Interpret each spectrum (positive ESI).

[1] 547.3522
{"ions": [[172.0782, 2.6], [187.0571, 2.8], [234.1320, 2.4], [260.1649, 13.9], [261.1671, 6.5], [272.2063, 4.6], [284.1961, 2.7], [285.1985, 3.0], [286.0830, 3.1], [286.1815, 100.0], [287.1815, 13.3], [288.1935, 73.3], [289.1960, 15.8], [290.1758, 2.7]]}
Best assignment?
Best ion formula, uncertain: C34H47N2O4+. Another ion of the same compound would help confirm this. Confidence 0.56. Eluted at 4.2 min.
Peak assignments: m/z 260.1649 C16H22NO2+; m/z 286.1815 C18H24NO2+; m/z 287.1815 C22H23+; m/z 288.1935 C18H26NO2+

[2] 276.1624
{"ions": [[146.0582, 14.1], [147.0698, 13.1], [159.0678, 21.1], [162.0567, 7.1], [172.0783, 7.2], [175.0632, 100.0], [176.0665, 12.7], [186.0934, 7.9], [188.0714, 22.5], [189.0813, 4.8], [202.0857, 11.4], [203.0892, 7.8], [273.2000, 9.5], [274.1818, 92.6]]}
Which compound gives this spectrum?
Likely formula C16H21NO3 ([M+H]+, ion C16H22NO3+). This scan alone may not settle the call. Confidence 0.70. Eluted at 4.2 min.
Possible structures (probability): 2-heptyl-1,3-dihydroxyquinolin-4-one, CCCCCCCc1c(O)c(=O)c2ccccc2n1O as [M+H]+: 0.10; 1-hydroxy-2-(7-hydroxyheptyl)quinolin-1-ium-4-ol, OCCCCCCCc1cc(O)c2ccccc2[n+]1O as [M+H]+: 0.08; 3-hydroxy-2-(7-hydroxyheptyl)-1H-quinolin-4-one, OCCCCCCCc1nc2ccccc2c(O)c1O as [M+H]+ (in silico): 0.08; not listed: 0.74
Peak assignments: m/z 146.0582 C9H8NO+; m/z 162.0567 C9H8NO2+; m/z 186.0934 C12H12NO+ (C4H10O2 lost); m/z 188.0714 C11H10NO2+ (C5H12O lost); m/z 202.0857 C12H12NO2+ (C4H10O lost)

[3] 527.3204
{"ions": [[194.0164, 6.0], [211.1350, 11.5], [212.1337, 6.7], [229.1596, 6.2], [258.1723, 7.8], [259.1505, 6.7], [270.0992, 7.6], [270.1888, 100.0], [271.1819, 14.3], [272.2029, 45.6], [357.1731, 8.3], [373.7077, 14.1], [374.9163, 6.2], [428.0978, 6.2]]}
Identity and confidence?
Best ion formula, uncertain: C26H48NaO9+. This scan alone may not settle the call. Much of the strong signal is not assigned to this ion. Eluted at 4.3 min.

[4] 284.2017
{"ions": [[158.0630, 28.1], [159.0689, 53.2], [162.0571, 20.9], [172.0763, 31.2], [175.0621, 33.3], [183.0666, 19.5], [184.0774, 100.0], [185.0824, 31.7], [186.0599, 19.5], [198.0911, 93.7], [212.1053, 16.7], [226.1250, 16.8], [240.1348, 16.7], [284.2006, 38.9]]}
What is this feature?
Likely formula C19H25NO ([M+H]+, ion C19H26NO+). Confidence 0.75. Eluted at 4.3 min.
Peak assignments: m/z 172.0763 C11H10NO+; m/z 184.0774 C12H10NO+; m/z 198.0911 C13H12NO+ (C6H14 lost); m/z 212.1053 C14H14NO+ (C5H12 lost); m/z 226.1250 C15H16NO+ (C4H10 lost); m/z 284.2006 C19H26NO+ (precursor)

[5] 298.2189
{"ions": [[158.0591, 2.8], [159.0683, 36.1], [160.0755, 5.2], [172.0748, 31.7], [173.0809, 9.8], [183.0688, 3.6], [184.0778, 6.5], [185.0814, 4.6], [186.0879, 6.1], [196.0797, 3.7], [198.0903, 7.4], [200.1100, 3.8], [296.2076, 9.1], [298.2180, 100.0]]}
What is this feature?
[M+H]+ of C20H27NO; a weak lead is CCCCCCCCC=CCc1cc(=O)c2ccccc2[nH]1 or something close to it. Class: Quinolines and derivatives. Confidence 0.64. Eluted at 4.4 min.
Possible structures for C20H27NO [M+H]+ (probability): CCCCCCCCC=CCc1cc(=O)c2ccccc2[nH]1: 0.50; 2-[(E)-dec-1-enyl]-1-methylquinolin-4-one, CCCCCCCCC=Cc1cc(=O)c2ccccc2n1C: 0.06; 2-octyl-1-prop-1-enylquinolin-4-one, CC=Cn1c(CCCCCCCC)cc(=O)c2ccccc21: 0.04; not listed: 0.40
Peak assignments: m/z 158.0591 C10H8NO+; m/z 160.0755 C10H10NO+; m/z 172.0748 C11H10NO+; m/z 184.0778 C12H10NO+; m/z 198.0903 C13H12NO+; m/z 298.2180 C20H28NO+ (precursor)

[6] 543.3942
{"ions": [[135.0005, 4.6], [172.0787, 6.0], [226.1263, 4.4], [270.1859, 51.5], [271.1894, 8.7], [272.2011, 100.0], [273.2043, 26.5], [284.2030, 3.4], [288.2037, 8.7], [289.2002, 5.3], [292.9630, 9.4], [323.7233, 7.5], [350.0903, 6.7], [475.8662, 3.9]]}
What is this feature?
Best ion formula, uncertain: C36H51N2O2+. Confidence 0.77. Eluted at 4.5 min.
Peak assignments: m/z 270.1859 C18H24NO+; m/z 272.2011 C18H26NO+

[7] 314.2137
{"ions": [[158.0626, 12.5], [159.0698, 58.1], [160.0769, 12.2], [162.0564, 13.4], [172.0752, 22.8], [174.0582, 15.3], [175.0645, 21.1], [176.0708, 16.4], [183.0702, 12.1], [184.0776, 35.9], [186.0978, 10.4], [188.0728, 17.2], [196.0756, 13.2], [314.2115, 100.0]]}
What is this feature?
Likely formula C20H27NO2 ([M+H]+, ion C20H28NO2+). Confidence 0.74. Eluted at 4.5 min.
Peak assignments: m/z 160.0769 C10H10NO+; m/z 162.0564 C9H8NO2+; m/z 172.0752 C11H10NO+; m/z 176.0708 C10H10NO2+; m/z 184.0776 C12H10NO+; m/z 188.0728 C11H10NO2+

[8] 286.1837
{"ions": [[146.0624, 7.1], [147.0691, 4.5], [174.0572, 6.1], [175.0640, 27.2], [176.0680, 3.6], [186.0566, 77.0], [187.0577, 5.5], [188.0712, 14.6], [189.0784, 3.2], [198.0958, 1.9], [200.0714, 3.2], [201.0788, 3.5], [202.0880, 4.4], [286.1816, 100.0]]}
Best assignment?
Probably not a sample metabolite as such: calcium adduct ion, CaC17H28N+. Confidence 0.81. Eluted at 4.9 min.

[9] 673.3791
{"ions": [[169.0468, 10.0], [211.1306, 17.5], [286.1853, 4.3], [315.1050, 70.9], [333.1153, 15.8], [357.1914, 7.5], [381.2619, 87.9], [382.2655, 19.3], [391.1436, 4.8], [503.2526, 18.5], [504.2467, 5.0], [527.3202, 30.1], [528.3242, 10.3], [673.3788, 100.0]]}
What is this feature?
[M+Na]+ of C32H58O13; a weak lead is Rha-Rha-C10-C10, CCCCCCCC(CC(=O)O)OC(=O)CC(CCCCCCC)OC1OC(C)C(O)C(O)C1OC1OC(C)C(O)C(O)C1O or something close to it. Confidence 0.65. Eluted at 4.9 min.
Possible structures for C32H58O13 [M+Na]+ (probability): Rha-Rha-C10-C10, CCCCCCCC(CC(=O)O)OC(=O)CC(CCCCCCC)OC1OC(C)C(O)C(O)C1OC1OC(C)C(O)C(O)C1O: 0.65; CCCCCCCC(CC(=O)O)OC(=O)CC(CCCCCCC)OC1OC(C)C(O)C(OC2OC(C)C(O)C(O)C2O)C1O: 0.06; CCCCCCCC(CC(=O)O)OC(=O)CC(CCCCCCC)OC1(OC2OC(C)C(O)C(O)C2O)COC(C)C(O)C1O: 0.05; CCCCCC(C)C(CC(=O)O)OC(=O)CC(OC1OC(C)C(O)C(O)C1OC1OC(C)C(O)C(O)C1O)C(C)CCCCC: 0.04; not listed: 0.20
Peak assignments: m/z 169.0468 C6H10NaO4+; m/z 391.1436 C13H27O13+; m/z 503.2526 C24H39O11+; m/z 673.3788 C32H58NaO13+ (precursor)

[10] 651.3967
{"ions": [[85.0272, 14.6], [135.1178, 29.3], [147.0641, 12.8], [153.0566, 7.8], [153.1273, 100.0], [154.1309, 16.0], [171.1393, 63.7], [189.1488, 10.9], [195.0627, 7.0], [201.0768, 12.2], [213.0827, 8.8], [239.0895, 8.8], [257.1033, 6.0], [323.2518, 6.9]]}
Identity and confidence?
[M+H]+ of C32H58O13; a weak lead is Rha-Rha-C10-C10, CCCCCCCC(CC(=O)O)OC(=O)CC(CCCCCCC)OC1OC(C)C(O)C(O)C1OC1OC(C)C(O)C(O)C1O or something close to it. Confidence 0.59. Eluted at 5.0 min.
Possible structures for C32H58O13 [M+H]+ (probability): Rha-Rha-C10-C10, CCCCCCCC(CC(=O)O)OC(=O)CC(CCCCCCC)OC1OC(C)C(O)C(O)C1OC1OC(C)C(O)C(O)C1O: 0.59; CCCCCCCC(CC(=O)O)OC(=O)CC(CCCCCCC)OC1OC(C)C(O)C(OC2OC(C)C(O)C(O)C2O)C1O: 0.12; not listed: 0.29
Peak assignments: m/z 85.0272 C4H5O2+; m/z 135.1178 C10H15+; m/z 147.0641 C6H11O4+; m/z 153.1273 C10H17O+; m/z 171.1393 C10H19O2+; m/z 189.1488 C10H21O3+; m/z 201.0768 C9H13O5+; m/z 239.0895 C12H15O5+; m/z 257.1033 C12H17O6+

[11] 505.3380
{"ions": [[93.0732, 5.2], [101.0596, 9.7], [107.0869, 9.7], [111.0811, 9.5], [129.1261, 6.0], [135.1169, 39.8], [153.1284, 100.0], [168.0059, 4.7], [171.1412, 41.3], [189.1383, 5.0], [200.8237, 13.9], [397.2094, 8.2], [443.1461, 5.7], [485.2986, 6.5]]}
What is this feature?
Likely Rha-C10-C10, CCCCCCCC(CC(=O)O)OC(=O)CC(CCCCCCC)OC1OC(C)C(O)C(O)C1O or a close isomer (C26H48O9, [M+H]+). Confidence 0.79. Eluted at 5.0 min.
Possible structures for C26H48O9 [M+H]+ (probability): Rha-C10-C10, CCCCCCCC(CC(=O)O)OC(=O)CC(CCCCCCC)OC1OC(C)C(O)C(O)C1O: 0.79; not listed: 0.21
Peak assignments: m/z 101.0596 C5H9O2+; m/z 107.0869 C8H11+; m/z 111.0811 C7H11O+; m/z 129.1261 C8H17O+; m/z 135.1169 C10H15+; m/z 153.1284 C10H17O+

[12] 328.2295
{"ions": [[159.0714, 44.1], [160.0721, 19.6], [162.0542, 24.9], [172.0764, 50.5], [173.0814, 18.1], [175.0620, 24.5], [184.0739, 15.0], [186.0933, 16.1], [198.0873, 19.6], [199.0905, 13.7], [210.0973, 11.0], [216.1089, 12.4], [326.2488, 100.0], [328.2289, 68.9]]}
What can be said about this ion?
Likely formula C21H29NO2 ([M+H]+, ion C21H30NO2+). Much of the strong signal is not assigned to this ion. Eluted at 5.0 min.

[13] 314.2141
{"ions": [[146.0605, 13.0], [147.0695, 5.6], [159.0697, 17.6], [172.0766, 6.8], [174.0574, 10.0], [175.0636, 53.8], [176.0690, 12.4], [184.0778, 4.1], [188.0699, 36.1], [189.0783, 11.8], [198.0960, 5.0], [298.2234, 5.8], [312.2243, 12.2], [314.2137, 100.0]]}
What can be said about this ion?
Likely formula C20H27NO2 ([M+H]+, ion C20H28NO2+). Class: Quinolines and derivatives. Confidence 0.90. Eluted at 5.0 min.
Possible structures for C20H27NO2 [M+H]+ (probability): CCCCCCCCCC=Cc1cc(=O)c2ccccc2n1O (in silico): 0.15; not listed: 0.85
Peak assignments: m/z 146.0605 C9H8NO+; m/z 172.0766 C11H10NO+; m/z 184.0778 C12H10NO+; m/z 188.0699 C11H10NO2+; m/z 314.2137 C20H28NO2+ (precursor)

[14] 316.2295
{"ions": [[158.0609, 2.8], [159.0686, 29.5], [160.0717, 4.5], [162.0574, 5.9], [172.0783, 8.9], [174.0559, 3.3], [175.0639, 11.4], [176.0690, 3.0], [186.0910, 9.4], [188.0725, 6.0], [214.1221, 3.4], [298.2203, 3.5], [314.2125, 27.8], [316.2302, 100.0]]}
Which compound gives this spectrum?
Best ion formula, uncertain: C20H30NO2+. Confidence 0.77. Eluted at 5.1 min.
Peak assignments: m/z 158.0609 C10H8NO+; m/z 174.0559 C10H8NO2+; m/z 186.0910 C12H12NO+; m/z 188.0725 C11H10NO2+; m/z 214.1221 C14H16NO+; m/z 316.2302 C20H30NO2+ (precursor)

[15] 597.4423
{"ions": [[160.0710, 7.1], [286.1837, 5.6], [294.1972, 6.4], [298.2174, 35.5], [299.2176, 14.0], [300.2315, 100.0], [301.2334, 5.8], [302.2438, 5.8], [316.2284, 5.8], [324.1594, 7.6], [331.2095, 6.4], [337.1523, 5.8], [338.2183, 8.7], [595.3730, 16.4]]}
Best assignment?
Likely formula C40H56N2O2 ([M+H]+, ion C40H57N2O2+). This scan alone may not settle the call. Confidence 0.75. Eluted at 5.1 min.
Possible structures for C40H56N2O2 [M+H]+ (probability): CC1CC(=O)C=C2CCC3C4CCC(=NN=C5CCC6C7CCC8=CC(=O)CC(C)C8(C)C7CCC56C)C4(C)CCC3C21C: 0.32; CCCCCCCCCCc1cnc2c(O)c(CCc3ccc4cc(CCCCCCCCCC)cnc4c3O)ccc2c1: 0.04; not listed: 0.64
Peak assignments: m/z 298.2174 C20H28NO+; m/z 300.2315 C20H30NO+; m/z 316.2284 C20H30NO2+; m/z 331.2095 C24H27O+

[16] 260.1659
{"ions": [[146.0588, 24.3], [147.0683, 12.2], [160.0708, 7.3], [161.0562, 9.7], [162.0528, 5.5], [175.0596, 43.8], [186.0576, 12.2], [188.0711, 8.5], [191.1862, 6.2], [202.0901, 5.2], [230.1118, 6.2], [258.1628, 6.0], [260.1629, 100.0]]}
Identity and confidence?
Best ion formula, uncertain: C16H22NO2+. This scan alone may not settle the call. Eluted at 5.1 min.

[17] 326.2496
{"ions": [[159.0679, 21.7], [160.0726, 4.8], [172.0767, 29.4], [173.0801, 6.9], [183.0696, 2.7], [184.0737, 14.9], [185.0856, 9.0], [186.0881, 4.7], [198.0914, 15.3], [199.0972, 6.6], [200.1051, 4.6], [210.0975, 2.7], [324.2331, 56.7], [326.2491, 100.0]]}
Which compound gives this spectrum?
Likely formula C22H31NO ([M+H]+, ion C22H32NO+). Class: Quinolines and derivatives. Confidence 0.98. Eluted at 5.1 min.
Possible structures for C22H31NO [M+H]+ (probability): 2-[(E)-tridec-4-enyl]-1H-quinolin-4-one, CCCCCCCCC=CCCCc1cc(=O)c2ccccc2[nH]1: 0.30; 3-[(E)-dodec-1-enyl]-2-methyl-1H-quinolin-4-one, CCCCCCCCCCC=Cc1c(C)[nH]c2ccccc2c1=O: 0.05; not listed: 0.65
Peak assignments: m/z 172.0767 C11H10NO+; m/z 184.0737 C12H10NO+; m/z 198.0914 C13H12NO+; m/z 200.1051 C13H14NO+; m/z 326.2491 C22H32NO+ (precursor)

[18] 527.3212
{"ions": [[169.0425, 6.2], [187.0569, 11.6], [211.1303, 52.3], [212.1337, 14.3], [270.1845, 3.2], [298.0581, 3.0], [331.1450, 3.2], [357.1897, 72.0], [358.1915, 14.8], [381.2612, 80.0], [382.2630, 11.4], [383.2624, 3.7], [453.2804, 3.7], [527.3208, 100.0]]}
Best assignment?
Likely Rha-C10-C10, CCCCCCCC(CC(=O)O)OC(=O)CC(CCCCCCC)OC1OC(C)C(O)C(O)C1O or a close isomer (C26H48O9, [M+Na]+). Class: Fatty Acyls. Confidence 0.79. Eluted at 5.2 min.
Possible structures for C26H48O9 [M+Na]+ (probability): Rha-C10-C10, CCCCCCCC(CC(=O)O)OC(=O)CC(CCCCCCC)OC1OC(C)C(O)C(O)C1O: 0.79; not listed: 0.21
Peak assignments: m/z 187.0569 C6H12NaO5+; m/z 381.2612 C20H38NaO5+; m/z 527.3208 C26H48NaO9+ (precursor)

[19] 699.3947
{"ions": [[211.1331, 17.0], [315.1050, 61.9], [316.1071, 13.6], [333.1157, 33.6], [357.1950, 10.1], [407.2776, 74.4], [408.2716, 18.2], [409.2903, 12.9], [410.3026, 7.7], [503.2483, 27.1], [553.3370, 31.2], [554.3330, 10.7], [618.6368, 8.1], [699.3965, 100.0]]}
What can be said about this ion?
Likely formula C34H60O13 ([M+Na]+, ion C34H60NaO13+). Class: Fatty Acyls. Confidence 0.94. Eluted at 5.2 min.
Possible structures for C34H60O13 [M+Na]+ (probability): CCCCCCCC=CC(CC(=O)O)OC(=O)CC(CCCCCCC)OC1OC(C)C(O)C(O)C1OC1OC(C)C(O)C(O)C1O (in silico): 0.12; not listed: 0.88
Peak assignments: m/z 211.1331 C12H19O3+; m/z 699.3965 C34H60NaO13+ (precursor)

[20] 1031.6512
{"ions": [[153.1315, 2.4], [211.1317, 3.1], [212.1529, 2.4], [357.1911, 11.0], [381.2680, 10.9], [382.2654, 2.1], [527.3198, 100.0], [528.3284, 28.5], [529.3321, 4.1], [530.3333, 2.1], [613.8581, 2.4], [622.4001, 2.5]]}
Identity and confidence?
The ion is C52H96NaO18+. Much of the strong signal is not assigned to this ion. Eluted at 5.2 min.

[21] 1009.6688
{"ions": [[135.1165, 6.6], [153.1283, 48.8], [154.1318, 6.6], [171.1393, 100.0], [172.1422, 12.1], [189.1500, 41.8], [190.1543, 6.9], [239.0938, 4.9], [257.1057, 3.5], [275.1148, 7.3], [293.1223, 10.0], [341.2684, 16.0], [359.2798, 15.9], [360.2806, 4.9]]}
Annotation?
Best ion formula, uncertain: C52H97O18+. Confidence 0.71. Eluted at 5.3 min.
Possible structures for C26H48O9 [2M+H]+ (probability): Rha-C10-C10, CCCCCCCC(CC(=O)O)OC(=O)CC(CCCCCCC)OC1OC(C)C(O)C(O)C1O: 0.30; not listed: 0.70
Peak assignments: m/z 135.1165 C10H15+; m/z 153.1283 C10H17O+; m/z 171.1393 C10H19O2+; m/z 189.1500 C10H21O3+; m/z 239.0938 C12H15O5+; m/z 275.1148 C12H19O7+; m/z 293.1223 C12H21O8+; m/z 341.2684 C20H37O4+; m/z 359.2798 C20H39O5+

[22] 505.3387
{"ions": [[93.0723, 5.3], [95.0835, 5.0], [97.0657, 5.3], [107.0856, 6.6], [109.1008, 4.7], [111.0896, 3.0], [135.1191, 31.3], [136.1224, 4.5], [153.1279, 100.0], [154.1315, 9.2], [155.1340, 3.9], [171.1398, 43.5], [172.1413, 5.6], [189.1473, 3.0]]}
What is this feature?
Likely Rha-C10-C10, CCCCCCCC(CC(=O)O)OC(=O)CC(CCCCCCC)OC1OC(C)C(O)C(O)C1O or a close isomer (C26H48O9, [M+H]+). Confidence 0.80. Eluted at 5.3 min.
Possible structures for C26H48O9 [M+H]+ (probability): Rha-C10-C10, CCCCCCCC(CC(=O)O)OC(=O)CC(CCCCCCC)OC1OC(C)C(O)C(O)C1O: 0.80; not listed: 0.20
Peak assignments: m/z 97.0657 C6H9O+; m/z 107.0856 C8H11+; m/z 109.1008 C8H13+; m/z 153.1279 C10H17O+; m/z 171.1398 C10H19O2+

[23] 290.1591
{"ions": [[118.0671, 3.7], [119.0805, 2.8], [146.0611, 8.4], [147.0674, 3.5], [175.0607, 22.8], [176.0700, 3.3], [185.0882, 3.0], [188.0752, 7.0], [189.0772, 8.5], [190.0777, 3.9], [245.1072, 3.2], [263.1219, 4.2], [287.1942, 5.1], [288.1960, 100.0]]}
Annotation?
Best ion formula, uncertain: C14H20N5O2+. Much of the strong signal is not assigned to this ion. Eluted at 5.3 min.

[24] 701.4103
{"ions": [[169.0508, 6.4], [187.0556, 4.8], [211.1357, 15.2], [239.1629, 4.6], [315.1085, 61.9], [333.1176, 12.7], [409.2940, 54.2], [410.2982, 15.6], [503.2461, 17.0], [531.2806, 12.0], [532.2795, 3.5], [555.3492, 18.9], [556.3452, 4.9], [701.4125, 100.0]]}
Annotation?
[M+Na]+ of C34H62O13; a weak lead is CCCCCCCCCC(CC(=O)O)OC(=O)CC(CCCCCCC)OC1OC(C)C(O)C(O)C1OC1OC(C)C(O)C(O)C1O or something close to it. Class: Fatty Acyls. Confidence 0.52. Eluted at 5.4 min.
Possible structures for C34H62O13 [M+Na]+ (probability): CCCCCCCCCC(CC(=O)O)OC(=O)CC(CCCCCCC)OC1OC(C)C(O)C(O)C1OC1OC(C)C(O)C(O)C1O: 0.38; not listed: 0.62
Peak assignments: m/z 169.0508 C8H9O4+; m/z 555.3492 C28H52NaO9+; m/z 701.4125 C34H62NaO13+ (precursor)

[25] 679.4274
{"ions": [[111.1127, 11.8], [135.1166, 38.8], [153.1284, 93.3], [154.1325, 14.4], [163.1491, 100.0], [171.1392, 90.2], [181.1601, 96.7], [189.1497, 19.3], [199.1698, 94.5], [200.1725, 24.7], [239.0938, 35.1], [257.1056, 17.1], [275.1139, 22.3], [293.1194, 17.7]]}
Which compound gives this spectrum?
[M+H]+ of C34H62O13; a weak lead is CCCCCCCCCC(CC(=O)OC(CCCCCCC)CC(=O)O)OC1OC(C)C(O)C(O)C1OC1OC(C)C(O)C(O)C1O or something close to it. Class: Fatty Acyls. Confidence 0.52. Eluted at 5.4 min.
Possible structures for C34H62O13 [M+H]+ (probability): CCCCCCCCCC(CC(=O)OC(CCCCCCC)CC(=O)O)OC1OC(C)C(O)C(O)C1OC1OC(C)C(O)C(O)C1O: 0.17; CCCCCCCCCC(CC(=O)O)OC(=O)CC(CCCCCCC)OC1OC(C)C(O)C(O)C1OC1OC(C)C(O)C(O)C1O: 0.14; not listed: 0.69
Peak assignments: m/z 135.1166 C10H15+; m/z 153.1284 C10H17O+; m/z 163.1491 C12H19+; m/z 171.1392 C10H19O2+; m/z 181.1601 C12H21O+; m/z 189.1497 C10H21O3+; m/z 199.1698 C12H23O2+; m/z 239.0938 C12H15O5+; m/z 275.1139 C12H19O7+; m/z 293.1194 C19H17O3+

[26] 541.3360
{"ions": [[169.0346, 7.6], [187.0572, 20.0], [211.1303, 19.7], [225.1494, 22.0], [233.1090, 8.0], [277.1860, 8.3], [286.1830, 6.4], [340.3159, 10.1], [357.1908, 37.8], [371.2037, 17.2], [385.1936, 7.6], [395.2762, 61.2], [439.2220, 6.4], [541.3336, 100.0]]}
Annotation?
Likely formula C27H50O9 ([M+Na]+, ion C27H50NaO9+). This scan alone may not settle the call. Confidence 0.91. Eluted at 5.5 min.
Possible structures for C27H50O9 [M+Na]+ (probability): CCCCCCCCC(CC(=O)OC(CCCCCCC)CC(=O)O)OC1OC(C)C(O)C(O)C1O: 0.06; CCCCCCCCC(CC(=O)O)OC(=O)CC(CCCCCCC)OC1OC(C)C(O)C(O)C1O (in silico): 0.05; not listed: 0.89
Peak assignments: m/z 169.0346 C4H9O7+; m/z 187.0572 C6H12NaO5+; m/z 225.1494 C13H21O3+; m/z 395.2762 C21H40NaO5+; m/z 541.3336 C27H50NaO9+ (precursor)

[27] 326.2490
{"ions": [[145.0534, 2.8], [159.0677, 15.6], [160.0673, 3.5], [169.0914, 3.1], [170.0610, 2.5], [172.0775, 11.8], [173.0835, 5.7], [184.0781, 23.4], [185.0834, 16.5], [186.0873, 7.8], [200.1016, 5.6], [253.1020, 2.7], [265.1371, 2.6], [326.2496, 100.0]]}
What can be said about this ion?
Likely formula C22H31NO ([M+H]+, ion C22H32NO+). Eluted at 5.6 min.

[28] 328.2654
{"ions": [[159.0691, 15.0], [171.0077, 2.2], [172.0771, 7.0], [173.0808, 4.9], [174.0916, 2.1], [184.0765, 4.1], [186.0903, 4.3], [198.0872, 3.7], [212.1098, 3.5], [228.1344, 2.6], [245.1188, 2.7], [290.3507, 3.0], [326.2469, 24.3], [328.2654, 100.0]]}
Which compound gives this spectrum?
Best ion formula, uncertain: C22H34NO+. This scan alone may not settle the call. Eluted at 5.6 min.

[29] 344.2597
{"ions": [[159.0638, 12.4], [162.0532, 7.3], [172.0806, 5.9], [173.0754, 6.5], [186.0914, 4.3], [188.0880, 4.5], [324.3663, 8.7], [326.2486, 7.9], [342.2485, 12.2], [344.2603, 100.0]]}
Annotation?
Best ion formula, uncertain: C22H34NO2+. This scan alone may not settle the call. Eluted at 5.6 min.

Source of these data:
Species: Pseudomonas aeruginosa
Acquired on: microTOF LC
Strain: PA14
Extract: ethyl acetate/methanol
Genotype: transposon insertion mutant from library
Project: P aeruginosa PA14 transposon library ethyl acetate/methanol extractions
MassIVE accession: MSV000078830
